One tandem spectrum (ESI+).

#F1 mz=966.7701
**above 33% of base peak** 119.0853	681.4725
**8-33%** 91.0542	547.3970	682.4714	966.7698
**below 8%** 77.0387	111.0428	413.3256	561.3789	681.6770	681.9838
Low-mass fragments fit 119.0853 C9H11+, 91.0542 C7H7+. Retention time: 7.3 min.

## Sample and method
Instrument: 6540 Q-TOF LC/MS
Sample metadata: run type: blank
Title: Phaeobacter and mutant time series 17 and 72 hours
Tags: Marine, Bacteria, Phaeobacter, Tropodithietic acid
